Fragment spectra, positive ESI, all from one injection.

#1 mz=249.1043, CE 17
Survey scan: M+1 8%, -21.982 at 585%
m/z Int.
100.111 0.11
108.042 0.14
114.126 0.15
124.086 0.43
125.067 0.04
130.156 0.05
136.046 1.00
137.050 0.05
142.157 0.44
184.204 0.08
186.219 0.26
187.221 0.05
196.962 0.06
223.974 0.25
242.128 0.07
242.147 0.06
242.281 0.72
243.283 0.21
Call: Best ion formula, uncertain: C8H14N6NaO2+. Much of the strong signal is not assigned to this ion. Retention time: 3.0 min.

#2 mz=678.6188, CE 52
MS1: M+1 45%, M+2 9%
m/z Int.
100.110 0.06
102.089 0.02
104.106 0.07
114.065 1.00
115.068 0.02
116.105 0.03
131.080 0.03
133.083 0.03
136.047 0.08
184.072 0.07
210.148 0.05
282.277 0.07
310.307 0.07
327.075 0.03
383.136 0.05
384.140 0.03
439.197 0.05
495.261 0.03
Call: Small ions: 114.065 C4H8N3O+, 104.106 C5H14NO+. Retention time: 3.0 min.

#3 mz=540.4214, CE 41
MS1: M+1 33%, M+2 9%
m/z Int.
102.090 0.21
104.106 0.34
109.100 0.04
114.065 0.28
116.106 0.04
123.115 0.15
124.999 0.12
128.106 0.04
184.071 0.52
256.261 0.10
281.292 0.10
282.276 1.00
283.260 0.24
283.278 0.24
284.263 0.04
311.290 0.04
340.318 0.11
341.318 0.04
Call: Small ions: 114.065 C4H8N3O+, 104.106 C5H14NO+. Retention time: 2.8 min.

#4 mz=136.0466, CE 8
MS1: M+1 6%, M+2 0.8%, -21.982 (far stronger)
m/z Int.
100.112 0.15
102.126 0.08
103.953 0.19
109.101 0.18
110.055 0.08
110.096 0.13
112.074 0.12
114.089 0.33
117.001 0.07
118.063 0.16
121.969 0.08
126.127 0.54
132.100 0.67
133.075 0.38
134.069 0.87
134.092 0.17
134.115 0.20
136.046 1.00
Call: Not annotated. Retention time: 2.9 min.

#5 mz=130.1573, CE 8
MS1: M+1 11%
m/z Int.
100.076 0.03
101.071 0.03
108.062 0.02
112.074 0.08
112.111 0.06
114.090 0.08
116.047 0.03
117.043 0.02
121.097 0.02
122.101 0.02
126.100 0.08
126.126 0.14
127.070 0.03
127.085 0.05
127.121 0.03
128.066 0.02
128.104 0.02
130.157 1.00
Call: No confident match or formula. Retention time: 2.8 min.

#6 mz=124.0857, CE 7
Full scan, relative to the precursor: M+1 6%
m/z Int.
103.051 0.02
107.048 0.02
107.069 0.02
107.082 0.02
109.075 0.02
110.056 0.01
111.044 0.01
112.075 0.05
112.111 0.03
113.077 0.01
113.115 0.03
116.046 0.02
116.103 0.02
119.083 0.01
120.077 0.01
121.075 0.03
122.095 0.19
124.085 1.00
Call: Small ions: 109.075 C6H9N2+. Retention time: 2.9 min.

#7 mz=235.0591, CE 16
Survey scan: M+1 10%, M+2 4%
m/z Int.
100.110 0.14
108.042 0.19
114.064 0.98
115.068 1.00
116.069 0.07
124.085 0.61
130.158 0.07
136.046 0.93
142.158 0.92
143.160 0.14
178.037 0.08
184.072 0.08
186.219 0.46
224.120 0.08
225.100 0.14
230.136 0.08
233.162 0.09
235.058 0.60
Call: Small ions: 124.085 C6H10N3+. Retention time: 3.1 min.

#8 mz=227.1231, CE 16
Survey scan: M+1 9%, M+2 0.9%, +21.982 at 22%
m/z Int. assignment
114.065 1.00 C4H8N3O+ (loss of C4H7N3O)
115.068 0.03
Call: Composition C8H15N6O2+; not identified further. Retention time: 3.1 min.

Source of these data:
Sample origin: Homo sapiens
Acquired on: Agilent 6550 QTOF
Material: follicular fluid
Method: HILIC positive mode
Run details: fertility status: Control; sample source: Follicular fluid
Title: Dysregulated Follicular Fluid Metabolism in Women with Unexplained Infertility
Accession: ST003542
